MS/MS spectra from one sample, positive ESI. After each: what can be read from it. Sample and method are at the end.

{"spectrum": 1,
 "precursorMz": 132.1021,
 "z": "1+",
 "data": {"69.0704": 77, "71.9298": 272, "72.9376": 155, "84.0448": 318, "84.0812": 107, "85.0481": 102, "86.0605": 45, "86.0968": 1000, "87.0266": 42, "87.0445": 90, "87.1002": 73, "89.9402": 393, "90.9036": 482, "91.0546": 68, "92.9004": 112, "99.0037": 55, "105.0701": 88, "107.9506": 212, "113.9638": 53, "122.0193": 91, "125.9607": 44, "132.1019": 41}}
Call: C6H14NO2+; most likely C6H13NO2 as [M+H]+. No structure assigned. Some main peaks are unassigned, so the spectrum may be mixed. Eluted at 0.2 min.

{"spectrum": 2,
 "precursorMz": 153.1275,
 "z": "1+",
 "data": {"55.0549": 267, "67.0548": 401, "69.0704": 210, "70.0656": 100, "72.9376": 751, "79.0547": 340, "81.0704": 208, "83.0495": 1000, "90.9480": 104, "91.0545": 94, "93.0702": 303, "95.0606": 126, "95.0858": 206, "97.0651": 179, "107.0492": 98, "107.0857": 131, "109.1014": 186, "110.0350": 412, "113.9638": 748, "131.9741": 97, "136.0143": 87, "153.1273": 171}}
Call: C10H17O+; most likely C10H16O as [M+H]+. No structure assigned. Confidence 0.84. Eluted at 0.2 min.
Chance of each structure for C10H16O [M+H]+: 0.31 2,4-Decadienal, CCCCCC=CC=CC=O; 0.04 dec-1-en-4-yn-3-ol, C=CC(O)C#CCCCCC; 0.65 not listed
Fragment ions: 55.0549 = C4H7+; 67.0548 = C5H7+; 69.0704 = C5H9+; 79.0547 = C6H7+; 81.0704 = C6H9+; 83.0495 = C5H7O+; 91.0545 = C7H7+; 93.0702 = C7H9+; 95.0858 = C7H11+; 97.0651 = C6H9O+; 107.0857 = C8H11+; 109.1014 = C8H13+; 153.1273 = precursor

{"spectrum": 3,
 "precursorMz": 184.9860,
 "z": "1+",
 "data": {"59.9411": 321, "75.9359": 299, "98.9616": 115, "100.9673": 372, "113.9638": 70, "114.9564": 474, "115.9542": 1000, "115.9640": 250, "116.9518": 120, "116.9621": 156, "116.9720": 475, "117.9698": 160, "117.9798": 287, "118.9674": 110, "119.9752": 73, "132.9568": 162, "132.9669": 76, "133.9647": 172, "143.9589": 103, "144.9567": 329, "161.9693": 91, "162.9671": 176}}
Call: Reads as inorganic or metal-containing ion. Confidence 0.80. Eluted at 0.2 min.

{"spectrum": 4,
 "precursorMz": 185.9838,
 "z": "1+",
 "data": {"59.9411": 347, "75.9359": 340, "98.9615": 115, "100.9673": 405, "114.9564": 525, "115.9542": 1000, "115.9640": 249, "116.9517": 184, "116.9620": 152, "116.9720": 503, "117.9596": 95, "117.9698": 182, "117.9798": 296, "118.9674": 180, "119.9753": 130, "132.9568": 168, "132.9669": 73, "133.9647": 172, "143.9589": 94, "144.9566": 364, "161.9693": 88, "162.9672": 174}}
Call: Reads as inorganic or metal-containing ion. Confidence 0.80. Eluted at 0.2 min.

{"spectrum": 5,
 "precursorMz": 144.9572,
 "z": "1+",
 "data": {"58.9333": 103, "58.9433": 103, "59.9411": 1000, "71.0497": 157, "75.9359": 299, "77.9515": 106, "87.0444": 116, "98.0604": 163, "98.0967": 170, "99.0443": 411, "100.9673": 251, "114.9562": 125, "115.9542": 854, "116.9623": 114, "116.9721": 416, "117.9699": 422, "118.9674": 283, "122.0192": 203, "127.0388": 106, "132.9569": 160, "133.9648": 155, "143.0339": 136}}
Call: Reads as inorganic or metal-containing ion. Confidence 0.80. Eluted at 0.3 min.

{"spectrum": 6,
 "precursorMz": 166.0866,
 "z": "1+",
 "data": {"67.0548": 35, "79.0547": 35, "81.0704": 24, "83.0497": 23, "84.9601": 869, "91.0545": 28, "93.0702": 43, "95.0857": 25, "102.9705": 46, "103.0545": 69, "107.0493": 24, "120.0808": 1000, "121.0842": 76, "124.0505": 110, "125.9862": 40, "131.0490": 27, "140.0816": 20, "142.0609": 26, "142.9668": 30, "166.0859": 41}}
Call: Tentatively Phenylalanine, NC(Cc1ccccc1)C(=O)O (C9H11NO2, [M+H]+). Confidence 0.55. Eluted at 0.3 min.
Chance of each structure for C9H11NO2 [M+H]+: 0.55 Phenylalanine, NC(Cc1ccccc1)C(=O)O; 0.45 not listed
Fragment ions: 93.0702 = C7H9+; 103.0545 = C8H7+; 120.0808 = C8H10N+; 166.0859 = precursor

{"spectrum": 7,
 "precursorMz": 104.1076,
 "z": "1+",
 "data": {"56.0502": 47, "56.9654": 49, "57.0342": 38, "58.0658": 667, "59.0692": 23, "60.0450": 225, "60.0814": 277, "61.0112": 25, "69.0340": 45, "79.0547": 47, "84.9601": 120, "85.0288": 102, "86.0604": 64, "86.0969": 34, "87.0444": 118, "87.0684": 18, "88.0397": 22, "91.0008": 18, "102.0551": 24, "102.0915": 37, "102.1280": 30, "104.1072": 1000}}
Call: Ion formula probably C5H14NO+. Confidence 0.83. Eluted at 0.3 min.
Fragment ions: 56.0502 = C3H6N+; 57.0342 = C3H5O+; 58.0658 = C3H8N+; 60.0450 = C2H6NO+; 60.0814 = C3H10N+; 86.0969 = C5H12N+; 104.1072 = precursor

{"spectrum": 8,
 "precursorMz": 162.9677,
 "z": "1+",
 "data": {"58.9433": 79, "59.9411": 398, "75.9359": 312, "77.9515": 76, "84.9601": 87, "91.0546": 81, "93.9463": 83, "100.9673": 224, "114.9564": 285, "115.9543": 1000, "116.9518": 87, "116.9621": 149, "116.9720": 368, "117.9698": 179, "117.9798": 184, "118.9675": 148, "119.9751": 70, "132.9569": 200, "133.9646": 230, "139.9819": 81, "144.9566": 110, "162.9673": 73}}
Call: Reads as inorganic or metal-containing ion. Confidence 0.80. Eluted at 0.3 min.

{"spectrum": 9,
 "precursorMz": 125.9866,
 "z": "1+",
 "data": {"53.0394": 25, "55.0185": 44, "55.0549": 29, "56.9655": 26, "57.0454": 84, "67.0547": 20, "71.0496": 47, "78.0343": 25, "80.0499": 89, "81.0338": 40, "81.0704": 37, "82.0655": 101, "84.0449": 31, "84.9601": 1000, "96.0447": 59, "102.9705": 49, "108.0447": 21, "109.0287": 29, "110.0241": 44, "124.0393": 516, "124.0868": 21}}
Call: No confident match or formula. Eluted at 0.3 min.

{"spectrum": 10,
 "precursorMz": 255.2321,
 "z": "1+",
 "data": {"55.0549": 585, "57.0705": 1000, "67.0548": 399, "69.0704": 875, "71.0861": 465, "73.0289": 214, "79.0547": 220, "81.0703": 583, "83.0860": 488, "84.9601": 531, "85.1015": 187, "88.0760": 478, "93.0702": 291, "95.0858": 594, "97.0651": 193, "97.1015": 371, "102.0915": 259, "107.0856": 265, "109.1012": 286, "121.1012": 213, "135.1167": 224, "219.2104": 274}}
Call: Precursor loses 2 H2O to 219.2104. By mass alone: 109.1012 C8H13+, 97.1015 C7H13+, 97.0651 C6H9O+, 95.0858 C7H11+, 85.1015 C6H13+, 83.0860 C6H11+, 81.0703 C6H9+, 73.0289 C3H5O2+, 71.0861 C5H11+, 69.0704 C5H9+, 67.0548 C5H7+. Eluted at 0.3 min.

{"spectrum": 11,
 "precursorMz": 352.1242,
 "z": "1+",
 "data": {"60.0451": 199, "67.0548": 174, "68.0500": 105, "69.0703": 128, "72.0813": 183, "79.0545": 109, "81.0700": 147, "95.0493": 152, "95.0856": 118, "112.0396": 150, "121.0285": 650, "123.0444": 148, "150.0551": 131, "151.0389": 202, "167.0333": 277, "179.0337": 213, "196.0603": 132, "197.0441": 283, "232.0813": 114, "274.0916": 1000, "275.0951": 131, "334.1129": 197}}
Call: C13H22NO10+; most likely C13H21NO10 as [M+H]+. No structure assigned. Likely class: Organooxygen compounds. Confidence 0.98. Eluted at 0.3 min.
Chance of each structure for C13H21NO10 [M+H]+: 0.12 N-Acetyl-9-O-acetylneuraminic acid, CC(=O)NC1C(O)CC(O)(C(=O)O)OC1C(O)C(O)COC(C)=O; 0.10 CC(=O)NC1C(OC(C)=O)CC(O)(C(=O)O)OC1C(O)C(O)CO; 0.04 7-O-Acetyl-N-acetylneuraminic acid, CC(=O)NC1C(O)CC(O)(C(=O)O)OC1C(OC(C)=O)C(O)CO; 0.03 CC(=O)NC1C(O)CC(OC(C)=O)(C(=O)O)OC1C(O)C(O)CO; 0.71 not listed
Fragment ions: 60.0451 = C2H6NO+; 67.0548 = C5H7+; 68.0500 = C4H6N+; 69.0703 = C5H9+; 72.0813 = C4H10N+; 79.0545 = C6H7+; 81.0700 = C6H9+; 95.0493 = C6H7O+; 95.0856 = C7H11+; 112.0396 = C5H6NO2+; 121.0285 = C7H5O2+; 123.0444 = C7H7O2+; 150.0551 = C8H8NO2+; 151.0389 = C8H7O3+; 167.0333 = C8H7O4+; 179.0337 = C9H7O4+; 232.0813 = C9H14NO6+; 334.1129 = C13H20NO9+

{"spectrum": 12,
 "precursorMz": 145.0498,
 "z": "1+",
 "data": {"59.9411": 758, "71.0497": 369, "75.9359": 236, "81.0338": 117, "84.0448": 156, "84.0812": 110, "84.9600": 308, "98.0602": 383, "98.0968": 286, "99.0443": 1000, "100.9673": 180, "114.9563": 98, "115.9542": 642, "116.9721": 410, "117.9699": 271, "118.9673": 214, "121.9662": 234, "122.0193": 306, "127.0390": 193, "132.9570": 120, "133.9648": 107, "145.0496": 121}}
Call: Precursor loses H2O to 127.0390, CH2O2 to 99.0443, CH2O2 + H2O to 81.0338, C2H2O3 to 71.0497. By mass alone: 127.0390 C6H7O3+, 99.0443 C5H7O2+, 84.0448 C4H6NO+, 81.0338 C5H5O+, 71.0497 C4H7O+. Possible markers: 84.0448 (glutamate or glutamine fragment). Eluted at 0.3 min.

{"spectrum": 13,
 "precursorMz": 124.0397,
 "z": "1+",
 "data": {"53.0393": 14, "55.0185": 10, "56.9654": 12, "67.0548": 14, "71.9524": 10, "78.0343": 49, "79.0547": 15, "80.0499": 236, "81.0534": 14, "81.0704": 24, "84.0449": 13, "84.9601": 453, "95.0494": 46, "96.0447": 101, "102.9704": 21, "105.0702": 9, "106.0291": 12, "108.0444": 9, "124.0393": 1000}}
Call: Ion formula C6H6NO2+; adduct and structure open. Eluted at 0.3 min.

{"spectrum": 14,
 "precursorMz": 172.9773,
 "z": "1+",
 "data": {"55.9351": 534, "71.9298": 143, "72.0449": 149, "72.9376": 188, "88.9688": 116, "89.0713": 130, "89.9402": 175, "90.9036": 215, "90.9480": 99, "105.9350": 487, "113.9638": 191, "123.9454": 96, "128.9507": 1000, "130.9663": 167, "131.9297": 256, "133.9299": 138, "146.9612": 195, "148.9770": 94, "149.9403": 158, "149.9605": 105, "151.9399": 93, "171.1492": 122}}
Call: Reads as inorganic or metal-containing ion. Confidence 0.80. Eluted at 0.3 min.

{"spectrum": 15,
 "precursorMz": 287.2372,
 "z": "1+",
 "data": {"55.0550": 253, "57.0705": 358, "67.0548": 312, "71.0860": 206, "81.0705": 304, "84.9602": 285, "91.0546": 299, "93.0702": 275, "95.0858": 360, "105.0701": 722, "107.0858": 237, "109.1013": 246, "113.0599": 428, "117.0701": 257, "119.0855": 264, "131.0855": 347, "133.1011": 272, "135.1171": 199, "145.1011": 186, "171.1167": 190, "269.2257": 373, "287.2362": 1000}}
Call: By mass alone: 171.1167 C13H15+, 145.1011 C11H13+, 135.1171 C10H15+, 133.1011 C10H13+, 131.0855 C10H11+, 119.0855 C9H11+, 117.0701 C9H9+, 109.1013 C8H13+, 107.0858 C8H11+, 105.0701 C8H9+, 95.0858 C7H11+, 93.0702 C7H9+, 91.0546 C7H7+, 81.0705 C6H9+, 71.0860 C5H11+, 67.0548 C5H7+. Possible markers: 91.0546 (benzyl or tropylium). Eluted at 0.3 min.

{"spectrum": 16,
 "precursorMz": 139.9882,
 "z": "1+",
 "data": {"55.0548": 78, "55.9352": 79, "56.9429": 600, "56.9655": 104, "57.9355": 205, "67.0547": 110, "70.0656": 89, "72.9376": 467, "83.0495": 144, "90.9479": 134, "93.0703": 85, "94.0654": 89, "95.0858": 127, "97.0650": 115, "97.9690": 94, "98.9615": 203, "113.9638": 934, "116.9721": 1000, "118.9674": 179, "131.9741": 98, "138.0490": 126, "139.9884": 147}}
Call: Reads as inorganic or metal-containing ion. Confidence 0.80. Eluted at 0.3 min.

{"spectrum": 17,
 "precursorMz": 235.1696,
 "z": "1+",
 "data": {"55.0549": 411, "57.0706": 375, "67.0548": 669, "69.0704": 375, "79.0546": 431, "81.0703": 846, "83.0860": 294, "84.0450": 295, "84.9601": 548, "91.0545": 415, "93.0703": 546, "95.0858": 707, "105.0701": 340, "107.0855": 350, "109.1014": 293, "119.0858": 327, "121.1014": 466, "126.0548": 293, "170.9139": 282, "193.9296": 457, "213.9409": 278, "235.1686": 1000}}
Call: By mass alone: 121.1014 C9H13+, 119.0858 C9H11+, 109.1014 C8H13+, 107.0855 C8H11+, 105.0701 C8H9+, 95.0858 C7H11+, 93.0703 C7H9+, 91.0545 C7H7+, 83.0860 C6H11+, 81.0703 C6H9+, 79.0546 C6H7+, 69.0704 C5H9+, 67.0548 C5H7+, 55.0549 C4H7+. Possible markers: 91.0545 (benzyl or tropylium). Eluted at 0.3 min.

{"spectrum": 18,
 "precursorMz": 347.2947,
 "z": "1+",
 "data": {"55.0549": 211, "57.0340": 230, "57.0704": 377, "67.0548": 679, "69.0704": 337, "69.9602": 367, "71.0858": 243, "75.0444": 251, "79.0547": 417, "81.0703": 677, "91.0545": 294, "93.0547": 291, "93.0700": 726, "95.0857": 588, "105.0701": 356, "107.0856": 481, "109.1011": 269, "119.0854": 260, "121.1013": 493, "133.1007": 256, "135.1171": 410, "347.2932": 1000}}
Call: Likely the lipid FA 23:4 (C23H38O2, [M+H]+). Confidence 0.71. Eluted at 0.3 min.
Fragment ions: 55.0549 = C4H7+; 57.0340 = C3H5O+; 57.0704 = C4H9+; 67.0548 = C5H7+; 69.0704 = C5H9+; 71.0858 = C5H11+; 75.0444 = C3H7O2+; 79.0547 = C6H7+; 81.0703 = C6H9+; 91.0545 = C7H7+; 93.0700 = C7H9+; 95.0857 = C7H11+; 105.0701 = C8H9+; 107.0856 = C8H11+; 109.1011 = C8H13+; 119.0854 = C9H11+; 121.1013 = C9H13+; 133.1007 = C10H13+; 135.1171 = C10H15+; 347.2932 = precursor

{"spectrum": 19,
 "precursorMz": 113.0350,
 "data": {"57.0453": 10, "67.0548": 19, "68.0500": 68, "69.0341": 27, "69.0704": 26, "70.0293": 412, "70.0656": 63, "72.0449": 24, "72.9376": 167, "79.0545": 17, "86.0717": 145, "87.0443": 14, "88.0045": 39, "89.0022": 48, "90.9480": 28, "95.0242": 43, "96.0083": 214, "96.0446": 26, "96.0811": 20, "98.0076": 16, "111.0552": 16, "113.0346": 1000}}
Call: Tentatively Uracil, O=c1cc[nH]c(=O)[nH]1 or a related isomer (C4H4N2O2, [M+H]+). Likely class: Diazines. Confidence 0.64. Eluted at 0.4 min.
Chance of each structure for C4H4N2O2 [M+H]+: 0.40 Uracil, O=c1cc[nH]c(=O)[nH]1; 0.60 not listed
Fragment ions: 70.0293 = C3H4NO+; 95.0242 = C4H3N2O+; 96.0083 = C4H2NO2+; 113.0346 = precursor

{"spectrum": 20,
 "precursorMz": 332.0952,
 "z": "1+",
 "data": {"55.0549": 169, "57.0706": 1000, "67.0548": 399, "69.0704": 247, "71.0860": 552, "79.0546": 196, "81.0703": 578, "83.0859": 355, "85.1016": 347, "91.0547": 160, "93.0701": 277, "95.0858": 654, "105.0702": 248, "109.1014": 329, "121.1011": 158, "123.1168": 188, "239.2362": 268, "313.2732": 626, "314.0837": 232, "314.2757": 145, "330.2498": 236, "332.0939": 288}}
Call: Tentatively N-acetylneuraminate, CC(=O)NC1C(O)CC(O)(C(=O)O)OC1C(O)C(O)CO or a related isomer (C11H19NO9, [M+Na]+). A better scan would help confirm this. Confidence 0.64. Eluted at 0.4 min.
Chance of each structure for C11H19NO9 [M+Na]+: 0.13 N-acetylneuraminate, CC(=O)NC1C(O)CC(O)(C(=O)O)OC1C(O)C(O)CO; 0.03 Aceneuramic acid, CC(=O)NC(C(O)CC(=O)C(=O)O)C(O)C(O)C(O)CO; 0.84 not listed
Fragment ions: 55.0549 = C4H7+; 57.0706 = C4H9+; 67.0548 = C5H7+; 69.0704 = C5H9+; 71.0860 = C5H11+; 79.0546 = C6H7+; 81.0703 = C6H9+; 83.0859 = C6H11+; 85.1016 = C6H13+; 91.0547 = C7H7+; 93.0701 = C7H9+; 95.0858 = C7H11+; 105.0702 = C8H9+; 109.1014 = C8H13+; 121.1011 = C9H13+; 123.1168 = C9H15+; 332.0939 = precursor

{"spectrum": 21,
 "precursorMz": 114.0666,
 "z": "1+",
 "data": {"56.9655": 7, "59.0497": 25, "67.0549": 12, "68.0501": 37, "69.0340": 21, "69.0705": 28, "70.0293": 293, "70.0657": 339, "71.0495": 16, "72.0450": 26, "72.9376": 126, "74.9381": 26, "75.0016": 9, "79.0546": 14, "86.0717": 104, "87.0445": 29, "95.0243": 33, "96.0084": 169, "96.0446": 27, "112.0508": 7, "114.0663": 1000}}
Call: Ion formula probably C4H8N3O+. Eluted at 0.4 min.

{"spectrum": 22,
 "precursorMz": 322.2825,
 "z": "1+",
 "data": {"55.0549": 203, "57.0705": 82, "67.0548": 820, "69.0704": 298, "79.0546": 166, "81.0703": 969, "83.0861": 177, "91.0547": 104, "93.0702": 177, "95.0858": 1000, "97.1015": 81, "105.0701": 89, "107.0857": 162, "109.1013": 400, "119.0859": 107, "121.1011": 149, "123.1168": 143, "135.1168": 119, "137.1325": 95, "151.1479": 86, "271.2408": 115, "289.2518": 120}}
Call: By mass alone: 121.1011 C9H13+, 119.0859 C9H11+, 109.1013 C8H13+, 107.0857 C8H11+, 105.0701 C8H9+, 97.1015 C7H13+, 95.0858 C7H11+, 93.0702 C7H9+, 91.0547 C7H7+, 83.0861 C6H11+, 81.0703 C6H9+, 79.0546 C6H7+, 69.0704 C5H9+, 67.0548 C5H7+. Eluted at 0.4 min.

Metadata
Acquired on: Q Exactive Plus
Study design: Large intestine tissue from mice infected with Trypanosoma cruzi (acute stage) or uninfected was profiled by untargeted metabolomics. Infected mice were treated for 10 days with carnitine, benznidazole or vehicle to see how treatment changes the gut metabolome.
Run details: method: C8 reverse phase, positive mode ddMS2, Q Exactive Plus; run type: standard
Data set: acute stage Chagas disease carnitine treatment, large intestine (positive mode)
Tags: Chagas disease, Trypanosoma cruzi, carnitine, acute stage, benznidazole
